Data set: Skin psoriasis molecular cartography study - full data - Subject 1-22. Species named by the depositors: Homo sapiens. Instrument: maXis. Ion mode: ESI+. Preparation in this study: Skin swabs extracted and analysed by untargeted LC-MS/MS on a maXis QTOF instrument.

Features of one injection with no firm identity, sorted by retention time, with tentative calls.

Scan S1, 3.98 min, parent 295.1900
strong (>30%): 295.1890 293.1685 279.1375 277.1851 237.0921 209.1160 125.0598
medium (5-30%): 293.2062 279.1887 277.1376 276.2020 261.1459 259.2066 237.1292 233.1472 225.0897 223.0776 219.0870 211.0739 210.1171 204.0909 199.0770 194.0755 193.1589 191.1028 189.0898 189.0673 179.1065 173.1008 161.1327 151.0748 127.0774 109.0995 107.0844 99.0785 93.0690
Ion formula probably C17H27O4+. Much of the strong signal is not assigned to this ion.

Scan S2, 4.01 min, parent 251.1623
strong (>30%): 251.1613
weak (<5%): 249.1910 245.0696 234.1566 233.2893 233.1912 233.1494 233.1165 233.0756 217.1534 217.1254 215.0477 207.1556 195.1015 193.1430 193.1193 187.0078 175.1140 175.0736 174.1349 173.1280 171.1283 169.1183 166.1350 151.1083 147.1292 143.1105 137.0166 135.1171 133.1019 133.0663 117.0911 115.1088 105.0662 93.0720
No confident match or formula.

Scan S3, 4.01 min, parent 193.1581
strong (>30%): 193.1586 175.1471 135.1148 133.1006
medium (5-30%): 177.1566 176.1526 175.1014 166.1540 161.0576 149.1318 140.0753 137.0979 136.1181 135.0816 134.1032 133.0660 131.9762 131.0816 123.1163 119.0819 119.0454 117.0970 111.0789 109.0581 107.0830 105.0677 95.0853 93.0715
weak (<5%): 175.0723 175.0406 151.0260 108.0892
Ion formula C13H21O+; adduct and structure open.

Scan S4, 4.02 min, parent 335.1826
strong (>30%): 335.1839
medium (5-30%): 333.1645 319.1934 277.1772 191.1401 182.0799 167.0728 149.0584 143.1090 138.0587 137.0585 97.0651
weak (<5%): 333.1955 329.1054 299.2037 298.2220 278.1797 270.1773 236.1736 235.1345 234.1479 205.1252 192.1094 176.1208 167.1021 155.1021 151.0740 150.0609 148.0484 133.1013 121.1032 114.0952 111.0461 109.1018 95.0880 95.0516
Ion formula probably C17H28NaO5+. This ion alone may not settle the call.

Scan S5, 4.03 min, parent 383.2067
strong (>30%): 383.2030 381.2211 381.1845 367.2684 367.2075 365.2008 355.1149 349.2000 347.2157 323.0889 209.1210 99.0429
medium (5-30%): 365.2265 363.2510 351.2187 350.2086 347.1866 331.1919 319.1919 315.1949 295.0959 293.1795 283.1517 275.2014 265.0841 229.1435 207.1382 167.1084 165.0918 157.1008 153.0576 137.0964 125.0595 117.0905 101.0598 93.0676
Losses from the precursor: 2 H2O to 347.1866, CH2O2 + H2O to 319.1919. Low-mass fragments fit 165.0918 C10H13O2+, 157.1008 C12H13+, 137.0964 C9H13O+.

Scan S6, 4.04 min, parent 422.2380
strong (>30%): 407.3007 387.2012 [C19H31O8+ (loss of H2O + NH3)] 245.1371 [C12H21O5+] 243.1233 [C12H19O5+] 227.1269 [C12H19O4+] 217.1425 [C11H21O4+] 213.1125 [C11H17O4+] 157.1242 123.0802 [C8H11O+]
medium (5-30%): 420.2479 405.2188 404.2467 403.2427 389.1931 388.2045 387.2480 386.2612 386.2283 385.2338 384.1581 261.1716 [C16H23NO2+•] 257.1574 233.1142 231.1249 [C14H17NO2+•] 217.1046 209.0784 199.0953 [C10H15O4+] 187.0936 181.0841 [C10H13O3+] 177.0965 141.0905 [C8H13O2+] 125.0953 [C8H13O+] 124.0820 109.0610 101.0599 [C5H9O2+] 95.0867
Ion formula probably C19H36NO9+. This ion alone may not settle the call. Confidence 0.72.

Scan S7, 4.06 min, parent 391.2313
strong (>30%): 373.2213 [C19H33O7+ (loss of H2O)] 245.1377 [C12H21O5+] 231.1212 [C11H19O5+] 217.1426 [C11H21O4+]
medium (5-30%): 389.2450 389.1912 374.2300 357.2217 355.2127 [C19H31O6+ (loss of 2 H2O)] 262.1191 246.1384 232.1268 227.1372 203.1283 [C10H19O4+] 189.1131 [C9H17O4+] 175.0968 [C8H15O4+] 157.0865 [C8H13O3+] 125.0956 [C8H13O+]
weak (<5%): 356.2141 213.1107 [C11H17O4+] 127.0728 111.0800 [C7H11O+] 95.0510
Ion formula probably C19H35O8+.

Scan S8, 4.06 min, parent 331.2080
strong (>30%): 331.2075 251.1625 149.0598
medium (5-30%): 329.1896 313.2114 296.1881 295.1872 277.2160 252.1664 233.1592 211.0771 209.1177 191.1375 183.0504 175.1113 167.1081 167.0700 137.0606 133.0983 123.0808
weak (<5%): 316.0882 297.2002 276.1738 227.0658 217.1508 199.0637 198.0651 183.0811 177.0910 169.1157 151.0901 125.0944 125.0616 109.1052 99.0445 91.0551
Losses from the precursor: 2 H2O to 295.1872. Low-mass fragments fit 123.0808 C8H11O+, 91.0551 C7H7+.

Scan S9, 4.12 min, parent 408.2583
strong (>30%): 373.2215 [C20H29N4O3+ (loss of H2O + NH3)]
medium (5-30%): 408.2634 [C20H34N5O4+ (precursor)] 406.2271 392.2210 391.3008 391.2292 389.2227 389.2000 374.2297 [C20H30N4O3+•] 371.2123 356.2160 355.2061 245.1387 [C13H17N4O+] 231.1227 [C12H15N4O+] 228.1277 227.1244 217.1424 [C11H21O4+] 213.1075 209.1133 203.1265 [C10H19O4+] 203.0664 193.1175 [C7H17N2O4+] 184.0667 157.0850 [C8H13O3+] 153.0929 149.0952 [C10H13O+] 147.0802 [C10H11O+] 137.0918 [C4H13N2O3+] 125.0966 [C8H13O+] 123.0431 [C7H7O2+] 111.0759 109.0964 101.0586 [C5H9O2+] 99.0446 [C5H7O2+]
weak (<5%): 393.2629 205.1200
Ion formula probably C20H34N5O4+. A better scan would help confirm this. Confidence 0.75.

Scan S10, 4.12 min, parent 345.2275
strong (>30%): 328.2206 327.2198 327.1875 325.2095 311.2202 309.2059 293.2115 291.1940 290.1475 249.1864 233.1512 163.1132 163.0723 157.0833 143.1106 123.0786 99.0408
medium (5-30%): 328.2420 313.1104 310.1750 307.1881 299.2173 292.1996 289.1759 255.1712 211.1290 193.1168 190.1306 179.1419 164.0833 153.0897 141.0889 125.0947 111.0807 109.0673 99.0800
Ion formula probably C18H33O6+.

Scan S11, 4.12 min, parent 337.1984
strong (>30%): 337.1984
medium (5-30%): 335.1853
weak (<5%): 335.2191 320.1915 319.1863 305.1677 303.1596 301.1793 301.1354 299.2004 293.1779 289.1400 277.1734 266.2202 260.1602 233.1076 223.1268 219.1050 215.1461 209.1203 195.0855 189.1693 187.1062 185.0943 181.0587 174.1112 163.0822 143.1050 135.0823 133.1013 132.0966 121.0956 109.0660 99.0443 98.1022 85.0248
Losses from the precursor: H2O to 319.1863. Low-mass fragments fit 133.1013 C10H13+, 121.0956 C4H13N2O2+.

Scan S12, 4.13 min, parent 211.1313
strong (>30%): 211.1302 [C12H19O3+ (precursor)] 149.0595 [C9H9O2+ (loss of C3H10O)]
medium (5-30%): 195.1392 193.1596 193.1243 178.0907 175.1476 175.1100 [C12H15O+ (loss of 2 H2O)] 153.0914 [C9H13O2+ (loss of C3H6O)] 150.0618 136.1234 135.1172 [C10H15+ (loss of C2H4O3)] 133.1014 [C10H13+ (loss of C2H6O3)] 127.0779 121.1042 105.0688 [C8H9+] 105.0328 [C7H5O+] 99.0443 [C5H7O2+]
weak (<5%): 194.1588 176.1488 167.1029 165.0942 154.0946 142.0806 123.1167 [C9H15+ (loss of C3H4O3)] 123.0762 113.0617 108.0529 93.0677
Ion formula C12H19O3+; adduct and structure open. A better scan would help confirm this. Confidence 0.95.

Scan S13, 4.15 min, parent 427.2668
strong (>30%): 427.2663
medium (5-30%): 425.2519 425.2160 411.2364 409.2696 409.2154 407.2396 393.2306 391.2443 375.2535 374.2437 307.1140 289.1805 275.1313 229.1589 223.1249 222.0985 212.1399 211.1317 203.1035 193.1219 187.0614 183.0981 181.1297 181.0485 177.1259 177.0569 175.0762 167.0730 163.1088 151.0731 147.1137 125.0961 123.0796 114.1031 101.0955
Ion formula probably C23H39O7+. A better scan would help confirm this.

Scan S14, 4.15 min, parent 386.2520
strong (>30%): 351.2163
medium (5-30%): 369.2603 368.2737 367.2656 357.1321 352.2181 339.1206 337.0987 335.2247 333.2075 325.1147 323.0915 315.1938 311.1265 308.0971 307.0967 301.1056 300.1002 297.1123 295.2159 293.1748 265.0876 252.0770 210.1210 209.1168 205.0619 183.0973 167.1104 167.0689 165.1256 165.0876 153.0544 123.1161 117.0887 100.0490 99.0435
Losses from the precursor: H2O + NH3 to 351.2163. Low-mass fragments fit 123.1161 C9H15+. Ranked ion formulas (unconfirmed): C20H36NO6+ 0.12.

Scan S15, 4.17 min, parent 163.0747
strong (>30%): 163.0744 [C10H11O2+ (precursor)] 105.0330 [C7H5O+ (loss of C3H6O)]
weak (<5%): 131.0469 106.0365
Ion formula C10H11O2+; adduct and structure open. A better scan would help confirm this. Confidence 0.96.
Ranked candidates for C10H10O2 [M+H]+: Allyl benzoate, C=CCOC(=O)c1ccccc1, p=26%; Benzoylacetone, CC(=O)CC(=O)c1ccccc1, p=4%; other, p=70%
